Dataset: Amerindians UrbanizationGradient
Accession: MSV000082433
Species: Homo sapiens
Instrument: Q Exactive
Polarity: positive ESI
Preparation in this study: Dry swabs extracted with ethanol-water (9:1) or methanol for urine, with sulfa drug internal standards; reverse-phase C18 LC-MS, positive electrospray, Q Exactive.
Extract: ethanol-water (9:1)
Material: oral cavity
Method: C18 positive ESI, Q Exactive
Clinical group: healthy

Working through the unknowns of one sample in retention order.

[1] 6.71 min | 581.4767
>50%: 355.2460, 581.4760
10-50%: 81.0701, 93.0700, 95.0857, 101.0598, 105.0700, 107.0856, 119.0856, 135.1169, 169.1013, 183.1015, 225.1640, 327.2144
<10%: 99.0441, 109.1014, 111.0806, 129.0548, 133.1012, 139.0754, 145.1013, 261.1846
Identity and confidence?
Fragments with one fitting formula: 169.1013 C13H13+, 145.1013 C11H13+, 129.0548 C6H9O3+, 119.0856 C9H11+, 111.0806 C7H11O+, 109.1014 C8H13+, 107.0856 C8H11+, 105.0700 C8H9+, 101.0598 C5H9O2+, 95.0857 C7H11+, 93.0700 C7H9+, 81.0701 C6H9+.

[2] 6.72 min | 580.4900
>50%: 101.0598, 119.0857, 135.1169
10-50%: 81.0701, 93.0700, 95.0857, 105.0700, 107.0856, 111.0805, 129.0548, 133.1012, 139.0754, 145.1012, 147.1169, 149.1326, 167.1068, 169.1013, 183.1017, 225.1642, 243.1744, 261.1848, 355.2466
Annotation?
Tentative composition C33H67NNaO5+. Another ion of the same compound would help confirm this. Estimated probability 0.62.
Assigned peaks: 81.0701: C6H9+; 93.0700: C7H9+; 95.0857: C7H11+; 101.0598: C5H9O2+; 105.0700: C8H9+; 107.0856: C8H11+; 111.0805: C7H11O+; 119.0857: C9H11+; 129.0548: C6H9O3+; 139.0754: C8H11O2+; 145.1012: C11H13+; 149.1326: C11H17+; 167.1068: C10H15O2+; 169.1013: C13H13+; 183.1017: C10H15O3+; 225.1642: C17H21+; 243.1744: C17H23O+; 261.1848: C17H25O2+; 355.2466: C18H36NaO5+

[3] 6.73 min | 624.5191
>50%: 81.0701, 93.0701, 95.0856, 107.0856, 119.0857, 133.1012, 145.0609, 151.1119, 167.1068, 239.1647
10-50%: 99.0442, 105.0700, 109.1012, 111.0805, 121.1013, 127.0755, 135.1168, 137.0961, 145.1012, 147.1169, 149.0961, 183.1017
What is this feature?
Tentative composition C37H70NO6+. Estimated probability 0.60.
Assigned peaks: 81.0701: C6H9+; 93.0701: C7H9+; 95.0856: C7H11+; 99.0442: C5H7O2+; 105.0700: C8H9+; 107.0856: C8H11+; 109.1012: C8H13+; 111.0805: C7H11O+; 119.0857: C9H11+; 127.0755: C7H11O2+; 137.0961: C9H13O+; 145.1012: C11H13+; 149.0961: C10H13O+; 151.1119: C10H15O+; 167.1068: C10H15O2+; 183.1017: C10H15O3+; 239.1647: C14H23O3+

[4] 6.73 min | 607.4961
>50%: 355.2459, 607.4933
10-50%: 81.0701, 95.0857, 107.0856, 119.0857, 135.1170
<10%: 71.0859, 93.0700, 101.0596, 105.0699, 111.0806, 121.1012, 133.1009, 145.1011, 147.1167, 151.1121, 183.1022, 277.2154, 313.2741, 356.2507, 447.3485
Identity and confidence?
Tentative composition C37H67O6+. A better scan would help confirm this.

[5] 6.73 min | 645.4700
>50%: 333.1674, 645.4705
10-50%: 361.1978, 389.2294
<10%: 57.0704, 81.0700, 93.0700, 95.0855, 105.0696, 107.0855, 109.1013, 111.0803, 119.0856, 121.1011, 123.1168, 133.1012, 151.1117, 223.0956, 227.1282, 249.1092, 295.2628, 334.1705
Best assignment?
C37H66NaO7+; most likely C37H66O7 as [M+Na]+. No structure assigned. A better scan would help confirm this. Estimated probability 0.77.
Assigned peaks: 81.0700: C6H9+; 95.0855: C7H11+; 107.0855: C8H11+; 109.1013: C8H13+; 119.0856: C9H11+; 151.1117: C10H15O+; 223.0956: C12H15O4+; 227.1282: C12H19O4+; 333.1674: C17H26NaO5+; 361.1978: C19H30NaO5+; 389.2294: C21H34NaO5+; 645.4705: C37H66NaO7+ precursor

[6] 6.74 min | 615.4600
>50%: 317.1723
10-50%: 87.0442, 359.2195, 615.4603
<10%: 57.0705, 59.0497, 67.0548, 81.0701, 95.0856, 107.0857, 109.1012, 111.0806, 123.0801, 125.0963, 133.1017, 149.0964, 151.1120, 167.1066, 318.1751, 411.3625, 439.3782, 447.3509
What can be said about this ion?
Tentative composition C36H64NaO6+. This spectrum alone may not be enough to confirm it. Estimated probability 0.52.
Assigned peaks: 57.0705: C4H9+; 59.0497: C3H7O+; 81.0701: C6H9+; 87.0442: C4H7O2+; 95.0856: C7H11+; 317.1723: C17H26NaO4+; 359.2195: C20H32NaO4+; 615.4603: C36H64NaO6+ precursor

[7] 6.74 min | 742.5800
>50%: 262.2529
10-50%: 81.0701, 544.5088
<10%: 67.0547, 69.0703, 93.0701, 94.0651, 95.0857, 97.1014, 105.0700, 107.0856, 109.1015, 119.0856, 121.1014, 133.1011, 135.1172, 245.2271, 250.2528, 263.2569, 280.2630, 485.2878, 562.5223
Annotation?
Probably HexCer 36:2;O3, C42H79NO9, as [M+H]+. Estimated probability 0.83.
Assigned peaks: 67.0547: C5H7+; 69.0703: C5H9+; 81.0701: C6H9+; 93.0701: C7H9+; 94.0651: C6H8N+; 95.0857: C7H11+; 97.1014: C7H13+; 105.0700: C8H9+; 107.0856: C8H11+; 109.1015: C8H13+; 119.0856: C9H11+; 245.2271: C18H29+; 250.2528: C17H32N+; 262.2529: C18H32N+; 280.2630: C18H34NO+; 544.5088: C36H66NO2+ (C6H14O7 lost); 562.5223: C36H68NO3+ (C6H12O6 lost)

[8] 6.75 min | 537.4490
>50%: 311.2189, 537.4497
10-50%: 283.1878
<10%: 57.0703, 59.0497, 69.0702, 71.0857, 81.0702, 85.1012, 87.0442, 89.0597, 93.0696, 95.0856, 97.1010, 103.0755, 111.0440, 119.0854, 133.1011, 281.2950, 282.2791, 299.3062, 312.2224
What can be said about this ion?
Formula candidates: C31H62NaO5+, score 0.09. Fragments with one fitting formula: 95.0856 C7H11+.
